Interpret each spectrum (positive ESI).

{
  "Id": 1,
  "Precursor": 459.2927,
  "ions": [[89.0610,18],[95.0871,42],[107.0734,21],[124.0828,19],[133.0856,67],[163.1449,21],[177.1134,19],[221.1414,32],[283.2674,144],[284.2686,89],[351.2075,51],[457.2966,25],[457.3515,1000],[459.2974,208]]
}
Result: Ion formula probably C24H43O8+. This scan alone may not settle the call. Much of the strong signal is not assigned to this ion. Retention time: 444 s.

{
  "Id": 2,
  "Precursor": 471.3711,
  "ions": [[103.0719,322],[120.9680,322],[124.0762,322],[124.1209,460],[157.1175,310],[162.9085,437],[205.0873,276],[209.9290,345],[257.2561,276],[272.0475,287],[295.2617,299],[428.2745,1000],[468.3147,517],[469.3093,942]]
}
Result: Ion formula probably C27H51O6+. This scan alone may not settle the call. Retention time: 448 s.

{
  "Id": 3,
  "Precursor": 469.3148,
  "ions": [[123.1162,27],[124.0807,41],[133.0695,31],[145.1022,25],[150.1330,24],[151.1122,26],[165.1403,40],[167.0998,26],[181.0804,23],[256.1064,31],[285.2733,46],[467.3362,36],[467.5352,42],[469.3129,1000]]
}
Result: Ion formula probably C26H45O7+. This scan alone may not settle the call. Retention time: 450 s.

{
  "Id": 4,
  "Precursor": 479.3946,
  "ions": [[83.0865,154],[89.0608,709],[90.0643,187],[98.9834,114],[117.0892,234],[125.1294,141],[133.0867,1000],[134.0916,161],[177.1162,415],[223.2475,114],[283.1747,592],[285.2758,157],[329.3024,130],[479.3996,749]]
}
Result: No confident formula. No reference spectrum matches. Retention time: 439 s.

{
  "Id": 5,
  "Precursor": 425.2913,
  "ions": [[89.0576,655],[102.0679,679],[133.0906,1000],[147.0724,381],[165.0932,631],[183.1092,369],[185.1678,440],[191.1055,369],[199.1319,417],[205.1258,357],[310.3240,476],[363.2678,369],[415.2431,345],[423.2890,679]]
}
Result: Ion formula probably C24H41O6+. This scan alone may not settle the call. Much of the strong signal is not assigned to this ion. Retention time: 448 s.

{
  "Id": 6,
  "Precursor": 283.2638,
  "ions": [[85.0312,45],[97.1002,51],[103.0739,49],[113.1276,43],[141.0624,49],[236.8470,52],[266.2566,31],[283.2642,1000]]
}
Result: Ion formula probably C18H35O2+. Possibly formed in the source. Retention time: 452 s.

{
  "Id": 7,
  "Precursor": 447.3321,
  "ions": [[85.1013,151,"C6H13+"],[89.0594,230],[125.0174,79],[126.0543,91],[177.0968,118],[183.1757,106],[205.0858,73,"C12H13O3+"],[283.2641,1000,"C18H35O2+"],[284.2691,130],[322.0308,73],[368.2817,73],[403.3480,73],[429.0435,70],[445.2395,88]]
}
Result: Ion formula probably C24H47O7+. Retention time: 452 s.
Structure candidates for C24H46O7 [M+H]+, most likely first: 0.14 2-[2-[2-(2-hexadecanoyloxyethoxy)ethoxy]ethoxy]acetic acid, CCCCCCCCCCCCCCCC(=O)OCCOCCOCCOCC(=O)O; 0.05 CCCCCCCCCCCCOC(=O)C(C)=COCCOCCOCCOCCO; 0.03 CCCCCCCCCCCCCCCC(=O)OCCOCC(O)C1OCC(O)C1O; 0.78 other

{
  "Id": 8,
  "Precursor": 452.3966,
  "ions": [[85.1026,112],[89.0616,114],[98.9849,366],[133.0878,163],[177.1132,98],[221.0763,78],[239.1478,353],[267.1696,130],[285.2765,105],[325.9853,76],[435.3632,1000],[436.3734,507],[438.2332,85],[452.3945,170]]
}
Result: Ion formula probably C24H54NO6+. Another ion of the same compound would help confirm this. Much of the strong signal is not assigned to this ion. Retention time: 441 s.

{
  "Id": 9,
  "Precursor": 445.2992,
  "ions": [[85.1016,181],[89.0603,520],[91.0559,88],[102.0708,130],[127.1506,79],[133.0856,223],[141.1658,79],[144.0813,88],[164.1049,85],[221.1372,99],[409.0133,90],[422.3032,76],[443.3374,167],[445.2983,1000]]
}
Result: Small ions: 144.0813 C10H10N+, 89.0603 C4H9O2+, 85.1016 C6H13+. No confident formula. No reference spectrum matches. Retention time: 446 s.

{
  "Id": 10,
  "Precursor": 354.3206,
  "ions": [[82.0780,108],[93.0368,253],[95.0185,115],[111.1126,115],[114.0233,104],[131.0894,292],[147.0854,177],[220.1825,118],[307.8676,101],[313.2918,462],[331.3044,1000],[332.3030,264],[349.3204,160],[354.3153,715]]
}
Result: No confident formula. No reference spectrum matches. Retention time: 448 s.

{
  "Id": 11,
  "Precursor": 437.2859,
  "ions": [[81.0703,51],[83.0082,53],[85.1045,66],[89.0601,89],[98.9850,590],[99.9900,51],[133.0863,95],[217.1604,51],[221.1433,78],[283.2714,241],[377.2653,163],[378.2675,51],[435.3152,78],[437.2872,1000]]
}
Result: Ion formula probably C23H42NaO6+. This scan alone may not settle the call. Retention time: 446 s.

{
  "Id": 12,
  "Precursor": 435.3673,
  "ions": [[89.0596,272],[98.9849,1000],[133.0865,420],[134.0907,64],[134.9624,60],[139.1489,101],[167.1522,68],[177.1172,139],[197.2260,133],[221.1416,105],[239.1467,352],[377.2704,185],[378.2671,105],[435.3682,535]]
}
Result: The ion is C24H51O6+. This scan alone may not settle the call. Retention time: 440 s.

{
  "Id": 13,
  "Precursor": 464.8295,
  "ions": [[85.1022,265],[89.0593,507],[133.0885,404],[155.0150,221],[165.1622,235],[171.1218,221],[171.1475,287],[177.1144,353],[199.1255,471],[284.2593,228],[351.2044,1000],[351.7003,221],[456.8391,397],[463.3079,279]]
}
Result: Small ions: 89.0593 C4H9O2+. No confident formula. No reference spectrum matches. Retention time: 446 s.

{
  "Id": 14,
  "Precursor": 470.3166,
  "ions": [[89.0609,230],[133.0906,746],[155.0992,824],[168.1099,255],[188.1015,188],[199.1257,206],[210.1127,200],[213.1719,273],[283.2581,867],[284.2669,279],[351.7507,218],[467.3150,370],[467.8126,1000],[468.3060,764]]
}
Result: No confident formula. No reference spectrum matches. Retention time: 443 s.

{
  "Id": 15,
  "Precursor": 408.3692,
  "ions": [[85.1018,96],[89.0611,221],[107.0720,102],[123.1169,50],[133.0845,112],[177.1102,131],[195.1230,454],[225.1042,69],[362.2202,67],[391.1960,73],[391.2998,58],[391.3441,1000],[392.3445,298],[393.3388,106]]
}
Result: Ion formula probably C22H50NO5+. This scan alone may not settle the call. Retention time: 441 s.

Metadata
Organism: Homo sapiens
Instrument: maXis
Study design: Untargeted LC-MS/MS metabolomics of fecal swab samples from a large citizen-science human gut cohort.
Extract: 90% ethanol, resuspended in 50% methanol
Clinical group: unhealthy (not otherwise specified)
Material: feces
Project: AmericanGut3K dataset
MassIVE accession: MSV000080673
